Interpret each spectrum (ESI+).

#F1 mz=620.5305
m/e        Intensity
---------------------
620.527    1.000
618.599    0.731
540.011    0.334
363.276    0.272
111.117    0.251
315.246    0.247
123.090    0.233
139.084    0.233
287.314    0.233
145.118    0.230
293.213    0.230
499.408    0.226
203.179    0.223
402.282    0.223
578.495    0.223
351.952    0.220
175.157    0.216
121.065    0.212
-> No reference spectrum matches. No confident formula. Low-mass fragments fit 111.117 C8H15+. Retention time: 714 s.

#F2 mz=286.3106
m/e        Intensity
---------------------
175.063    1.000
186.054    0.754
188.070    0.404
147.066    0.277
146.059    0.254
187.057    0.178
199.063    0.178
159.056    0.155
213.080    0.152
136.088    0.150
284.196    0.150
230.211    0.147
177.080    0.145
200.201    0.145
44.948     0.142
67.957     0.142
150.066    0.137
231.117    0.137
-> Ion formula probably C18H40NO+. Much of the strong signal is not assigned to this ion. Retention time: 715 s.

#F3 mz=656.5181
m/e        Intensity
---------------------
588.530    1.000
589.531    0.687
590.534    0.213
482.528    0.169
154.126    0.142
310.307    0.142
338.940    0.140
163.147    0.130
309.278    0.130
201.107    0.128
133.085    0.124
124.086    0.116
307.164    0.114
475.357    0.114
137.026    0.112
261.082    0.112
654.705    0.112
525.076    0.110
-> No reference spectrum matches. No confident formula. Low-mass fragments fit 163.147 C12H19+, 124.086 C6H10N3+. Retention time: 730 s.

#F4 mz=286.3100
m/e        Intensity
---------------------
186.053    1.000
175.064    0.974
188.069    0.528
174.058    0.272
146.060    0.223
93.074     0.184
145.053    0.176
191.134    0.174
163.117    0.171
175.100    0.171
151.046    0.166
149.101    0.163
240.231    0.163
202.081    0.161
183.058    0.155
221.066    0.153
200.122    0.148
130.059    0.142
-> Ion formula probably C18H40NO+. Much of the strong signal is not assigned to this ion. Retention time: 746 s.

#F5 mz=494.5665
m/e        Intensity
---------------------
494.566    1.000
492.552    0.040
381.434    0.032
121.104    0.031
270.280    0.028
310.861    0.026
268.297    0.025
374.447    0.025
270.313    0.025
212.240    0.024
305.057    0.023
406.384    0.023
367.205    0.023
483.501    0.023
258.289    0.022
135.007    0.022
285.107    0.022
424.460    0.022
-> Ion formula probably C34H72N+. Retention time: 765 s.

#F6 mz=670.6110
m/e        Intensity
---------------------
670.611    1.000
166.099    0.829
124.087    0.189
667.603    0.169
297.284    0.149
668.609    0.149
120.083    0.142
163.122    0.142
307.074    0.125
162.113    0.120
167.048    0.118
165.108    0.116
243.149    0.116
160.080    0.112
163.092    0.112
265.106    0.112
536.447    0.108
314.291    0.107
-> Ion formula probably C42H81NNaO3+. Another ion of the same compound would help confirm this. Retention time: 768 s.

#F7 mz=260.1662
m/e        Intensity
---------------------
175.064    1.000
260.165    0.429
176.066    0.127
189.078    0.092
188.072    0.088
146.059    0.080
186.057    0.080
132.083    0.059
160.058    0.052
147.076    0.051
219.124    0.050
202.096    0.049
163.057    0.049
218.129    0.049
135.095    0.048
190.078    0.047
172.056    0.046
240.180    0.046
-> Likely formula C16H21NO2 ([M+H]+, ion C16H22NO2+). Retention time: 769 s.
Fragment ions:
- 146.059: C9H8NO+
- 175.064: C10H9NO2+•
- 260.165: C16H22NO2+ precursor
Candidates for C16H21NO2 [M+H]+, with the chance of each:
- 0.15 2-heptyl-3-hydroxy-4(1H)-Quinolone, CCCCCCCc1nc2ccccc2c(O)c1O
- 0.85 not listed

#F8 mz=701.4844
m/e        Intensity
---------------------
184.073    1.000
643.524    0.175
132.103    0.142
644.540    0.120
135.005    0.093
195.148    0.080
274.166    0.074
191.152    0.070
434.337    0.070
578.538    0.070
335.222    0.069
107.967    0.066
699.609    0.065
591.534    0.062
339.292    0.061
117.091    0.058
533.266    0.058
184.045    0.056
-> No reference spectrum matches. No confident formula. Low-mass fragments fit 132.103 C6H14NO2+, 117.091 C6H13O2+. Retention time: 772 s.

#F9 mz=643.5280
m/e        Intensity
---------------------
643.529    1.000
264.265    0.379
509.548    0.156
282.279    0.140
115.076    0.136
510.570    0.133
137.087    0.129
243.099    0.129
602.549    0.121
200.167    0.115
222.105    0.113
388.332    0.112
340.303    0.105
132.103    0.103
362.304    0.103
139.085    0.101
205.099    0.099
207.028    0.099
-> Ion formula probably C39H72NaO5+. Another ion of the same compound would help confirm this. Retention time: 773 s.

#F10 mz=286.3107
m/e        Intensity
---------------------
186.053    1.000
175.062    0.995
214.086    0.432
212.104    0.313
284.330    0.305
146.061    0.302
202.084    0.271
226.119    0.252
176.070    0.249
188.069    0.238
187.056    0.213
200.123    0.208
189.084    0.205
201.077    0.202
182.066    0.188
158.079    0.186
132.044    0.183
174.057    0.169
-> Ion formula probably C18H40NO+. Much of the strong signal is not assigned to this ion. Retention time: 780 s.

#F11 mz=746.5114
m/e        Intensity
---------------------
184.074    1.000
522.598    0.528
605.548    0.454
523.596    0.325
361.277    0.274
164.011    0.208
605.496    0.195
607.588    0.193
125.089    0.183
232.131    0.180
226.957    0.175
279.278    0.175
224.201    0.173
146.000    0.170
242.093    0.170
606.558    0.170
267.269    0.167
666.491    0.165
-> Ion formula probably C43H73NO7P+. Retention time: 783 s.

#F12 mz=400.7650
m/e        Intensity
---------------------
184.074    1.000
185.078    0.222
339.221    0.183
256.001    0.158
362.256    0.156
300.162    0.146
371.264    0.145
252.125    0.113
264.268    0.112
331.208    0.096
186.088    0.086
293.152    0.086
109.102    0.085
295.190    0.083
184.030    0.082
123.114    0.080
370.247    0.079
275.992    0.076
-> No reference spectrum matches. No confident formula. Low-mass fragments fit 109.102 C8H13+. Retention time: 794 s.

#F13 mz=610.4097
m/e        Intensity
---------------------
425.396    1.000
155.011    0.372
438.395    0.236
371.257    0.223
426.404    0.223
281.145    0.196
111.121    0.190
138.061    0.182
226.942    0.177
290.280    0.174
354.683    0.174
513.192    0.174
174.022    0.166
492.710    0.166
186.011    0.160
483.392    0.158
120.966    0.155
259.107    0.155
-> Ion formula probably C30H61NO9P+. Much of the strong signal is not assigned to this ion. Retention time: 798 s.

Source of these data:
Source given for the study: Pseudomonas aeruginosa group
Instrument: maXis
Health: cystic fibrosis
Material: sputum culture in artificial CF medium
Setting: pH 5.5
Study: WinCF pH Experiments
Tags: cystic fibrosis
